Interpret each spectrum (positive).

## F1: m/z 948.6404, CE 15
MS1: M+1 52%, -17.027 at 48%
# Big peaks, over 30%
412.280, 430.290, 466.311, 931.615 [C52H87N2O12+ loss of NH3]
# Mid-size peaks, 5 to 30%
932.617 [C51H86N3O12+ loss of CH4], 448.301, 413.283, 337.249, 431.293, 467.315, 933.622, 449.302, 319.239
# Small peaks, up to 5%
338.253, 948.641 [C52H90N3O12+ precursor], 414.286
-> [2M+NH4]+ of C26H43NO6, probably glycocholic acid, CC(CCC(=O)NCC(=O)O)C1CCC2C3C(O)CC4CC(O)CCC4(C)C3CC(O)C12C. This ion alone may not settle the call. Retention time: 12.2 min.

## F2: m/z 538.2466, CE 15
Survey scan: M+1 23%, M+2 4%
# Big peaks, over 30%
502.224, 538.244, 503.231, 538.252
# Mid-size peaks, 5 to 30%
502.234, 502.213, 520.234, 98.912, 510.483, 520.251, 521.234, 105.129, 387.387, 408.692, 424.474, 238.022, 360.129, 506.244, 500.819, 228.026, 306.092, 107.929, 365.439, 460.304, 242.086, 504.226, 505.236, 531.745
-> Precursor loses H2O to 520.234, 2 H2O to 502.224. Retention time: 13.5 min.

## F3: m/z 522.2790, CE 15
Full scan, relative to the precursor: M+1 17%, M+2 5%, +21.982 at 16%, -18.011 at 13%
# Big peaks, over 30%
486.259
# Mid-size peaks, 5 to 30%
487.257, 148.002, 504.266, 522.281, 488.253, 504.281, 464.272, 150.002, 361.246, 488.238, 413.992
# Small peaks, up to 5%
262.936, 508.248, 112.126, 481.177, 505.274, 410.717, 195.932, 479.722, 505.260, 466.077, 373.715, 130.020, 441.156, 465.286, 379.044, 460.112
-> [M+Na]+ of C26H45NO6S; a weak lead is Taurodeoxycholic acid, CC(CCC(=O)NCCS(=O)(=O)O)C1CCC2C3CCC4CC(O)CCC4(C)C3CC(O)C12C or something close to it. This ion alone may not settle the call. Retention time: 13.4 min.

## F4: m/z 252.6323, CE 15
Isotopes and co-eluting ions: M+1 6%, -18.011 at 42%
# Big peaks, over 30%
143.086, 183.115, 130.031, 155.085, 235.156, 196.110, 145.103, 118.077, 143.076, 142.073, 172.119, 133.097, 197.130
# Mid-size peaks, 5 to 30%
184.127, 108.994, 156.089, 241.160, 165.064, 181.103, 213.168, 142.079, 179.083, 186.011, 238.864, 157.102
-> Likely multiply charged ion. This ion alone may not settle the call. Retention time: 12.2 min.

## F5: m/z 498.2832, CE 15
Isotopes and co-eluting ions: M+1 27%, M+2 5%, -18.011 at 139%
# Big peaks, over 30%
462.260 [C26H40NO4S+ loss of 2 H2O], 319.241, 126.022 [C2H8NO3S+], 337.253, 463.264, 209.130 [C16H17+], 337.246, 227.145 [C13H23OS+], 199.147 [C15H19+], 208.060 [C10H10NO4+], 213.164
# Mid-size peaks, 5 to 30%
227.140 [C16H19O+], 320.237, 159.116 [C12H15+], 131.085 [C10H11+], 143.085 [C11H11+], 338.250, 229.159, 246.869, 405.175, 241.191, 410.960, 144.091, 173.131 [C13H17+], 192.030, 229.186, 282.865, 459.109
-> [M+H-H2O]+ of C26H45NO7S; a weak lead is Taurocholic acid, CC(CCC(=O)NCCS(=O)(=O)O)C1CCC2C3C(O)CC4CC(O)CCC4(C)C3CC(O)C12C or something close to it. Retention time: 10.4 min.

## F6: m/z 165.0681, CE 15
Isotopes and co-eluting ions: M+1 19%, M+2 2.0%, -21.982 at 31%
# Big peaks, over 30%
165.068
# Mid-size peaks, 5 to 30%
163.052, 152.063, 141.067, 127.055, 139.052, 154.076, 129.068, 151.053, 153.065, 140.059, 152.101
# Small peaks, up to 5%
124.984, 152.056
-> Best ion formula, uncertain: C13H9+. Retention time: 12.2 min.

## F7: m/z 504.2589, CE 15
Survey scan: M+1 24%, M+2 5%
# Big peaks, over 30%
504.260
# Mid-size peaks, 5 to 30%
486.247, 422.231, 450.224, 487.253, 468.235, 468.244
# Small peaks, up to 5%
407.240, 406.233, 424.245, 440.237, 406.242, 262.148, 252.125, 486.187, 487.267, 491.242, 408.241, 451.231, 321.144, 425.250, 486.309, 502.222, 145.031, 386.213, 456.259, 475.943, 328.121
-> Precursor loses H2O to 486.247, 2 H2O to 468.235, 3 H2O to 450.224. Tentative formulas, best first: C24H42NO8S+ (score 0.34, explains 89%). Retention time: 12.2 min.

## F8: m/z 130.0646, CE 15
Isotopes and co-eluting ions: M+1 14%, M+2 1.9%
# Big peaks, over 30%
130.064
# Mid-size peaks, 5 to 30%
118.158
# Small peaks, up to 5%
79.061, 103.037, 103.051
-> Best ion formula, uncertain: C9H8N+. Retention time: 1.5 min.

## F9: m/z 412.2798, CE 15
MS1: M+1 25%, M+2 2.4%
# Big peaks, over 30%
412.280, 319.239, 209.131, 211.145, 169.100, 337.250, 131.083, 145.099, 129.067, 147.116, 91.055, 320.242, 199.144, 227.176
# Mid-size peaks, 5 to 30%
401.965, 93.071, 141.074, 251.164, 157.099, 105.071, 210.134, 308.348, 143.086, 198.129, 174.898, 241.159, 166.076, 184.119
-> Precursor loses C2H5NO2 to 337.250. By mass alone: 93.071 C7H9+. Tentative formulas, best first: C21H38N3O5+ (score 0.26, explains 92%). Retention time: 12.3 min.

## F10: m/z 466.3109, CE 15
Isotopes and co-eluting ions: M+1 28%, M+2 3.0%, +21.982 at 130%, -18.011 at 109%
# Big peaks, over 30%
412.279, 337.247, 209.131 [C16H17+]
# Mid-size peaks, 5 to 30%
413.284, 319.241 [C24H31+], 338.252 [C16H36NO6+], 157.100 [C12H13+], 227.140 [C16H19O+], 320.243, 319.234, 337.254, 213.162 [C16H21+], 199.147 [C15H19+], 225.161 [C17H21+], 159.118 [C12H15+], 105.069 [C8H9+], 169.099 [C13H13+], 227.177 [C17H23+], 143.085 [C11H11+], 183.114, 430.287, 145.100 [C11H13+], 241.192 [C18H25+], 173.132 [C13H17+], 171.115 [C13H15+], 197.129, 185.130 [C14H17+], 431.294
-> [M+H]+ of C26H43NO6, probably glycocholic acid, CC(CCC(=O)NCC(=O)O)C1CCC2C3C(O)CC4CC(O)CCC4(C)C3CC(O)C12C. Retention time: 12.2 min.
Candidates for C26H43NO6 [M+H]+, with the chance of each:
- glycocholic acid, CC(CCC(=O)NCC(=O)O)C1CCC2C3C(O)CC4CC(O)CCC4(C)C3CC(O)C12C: 85%
- other: 15%

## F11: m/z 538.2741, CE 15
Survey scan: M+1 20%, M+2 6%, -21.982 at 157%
# Big peaks, over 30%
484.244, 395.253, 148.003, 413.266, 502.259
# Mid-size peaks, 5 to 30%
359.233, 500.207, 414.272, 520.265 [C26H43NNaO6S+ loss of H2O], 538.277 [C26H45NNaO7S+ precursor], 485.243, 413.351, 485.254, 502.234, 365.868, 453.369, 508.509, 500.201, 396.261, 391.061, 518.225, 520.843, 521.262, 538.267, 522.274, 496.175, 335.262 [C18H39O3S+], 503.263
-> [M+Na]+ of C26H45NO7S; a weak lead is Taurocholic acid, CC(CCC(=O)NCCS(=O)(=O)O)C1CCC2C3C(O)CC4CC(O)CCC4(C)C3CC(O)C12C or something close to it. A better scan would help confirm this. Retention time: 10.4 min.

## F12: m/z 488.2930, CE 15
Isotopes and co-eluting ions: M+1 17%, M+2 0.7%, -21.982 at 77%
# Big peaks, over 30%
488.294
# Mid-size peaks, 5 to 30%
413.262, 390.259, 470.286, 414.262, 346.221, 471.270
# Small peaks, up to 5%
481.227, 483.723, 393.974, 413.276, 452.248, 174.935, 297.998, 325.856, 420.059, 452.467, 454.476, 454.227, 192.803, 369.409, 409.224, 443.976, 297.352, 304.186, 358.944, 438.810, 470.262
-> The ion is C26H43NNaO6+. This ion alone may not settle the call. Retention time: 12.1 min.

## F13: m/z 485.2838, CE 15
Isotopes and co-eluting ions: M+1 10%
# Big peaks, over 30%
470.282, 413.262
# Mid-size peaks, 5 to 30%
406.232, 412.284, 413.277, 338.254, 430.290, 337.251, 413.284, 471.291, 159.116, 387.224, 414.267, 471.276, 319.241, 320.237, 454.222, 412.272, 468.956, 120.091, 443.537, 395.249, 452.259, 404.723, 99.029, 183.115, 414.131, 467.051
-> Likely multiply charged ion. This ion alone may not settle the call. Retention time: 12.2 min.

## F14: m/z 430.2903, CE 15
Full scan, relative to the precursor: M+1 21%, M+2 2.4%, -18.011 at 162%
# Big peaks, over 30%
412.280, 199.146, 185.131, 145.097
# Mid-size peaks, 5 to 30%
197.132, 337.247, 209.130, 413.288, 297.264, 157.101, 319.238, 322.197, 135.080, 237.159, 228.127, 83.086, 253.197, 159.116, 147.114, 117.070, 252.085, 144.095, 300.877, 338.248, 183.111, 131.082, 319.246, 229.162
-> Precursor loses H2O to 412.280. Tentative formulas, best first: C21H40N3O6+ (score 0.64, explains 100%). Top candidate: [M+H]+ of C21H39N3O6. If C21H40N3O6+: fragment formulas: 412.280 C21H38N3O5+, 337.247 C19H33N2O3+, 319.246 C17H35O5+, 319.238 C19H31N2O2+, 253.197 C19H25+, 237.159 C13H21N2O2+, 197.132 C15H17+, 185.131 C14H17+, 183.111 C9H15N2O2+, 159.116 C12H15+, 157.101 C12H13+, 147.114 C6H15N2O2+, 145.097 C6H13N2O2+, 135.080 C9H11O+, 131.082 C5H11N2O2+, 117.070 C9H9+, 83.086 C6H11+. Retention time: 12.3 min.

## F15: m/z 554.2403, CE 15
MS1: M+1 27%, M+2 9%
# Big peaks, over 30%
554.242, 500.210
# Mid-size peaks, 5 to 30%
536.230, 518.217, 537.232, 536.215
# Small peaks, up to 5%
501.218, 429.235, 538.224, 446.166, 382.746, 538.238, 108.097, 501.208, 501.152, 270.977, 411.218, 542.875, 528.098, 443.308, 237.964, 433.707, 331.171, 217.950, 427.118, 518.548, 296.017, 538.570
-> Precursor loses H2O to 536.230, 2 H2O to 518.217, 3 H2O to 500.210. Retention time: 10.6 min.

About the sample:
Acquired on: Waters SYNAPT G2-S
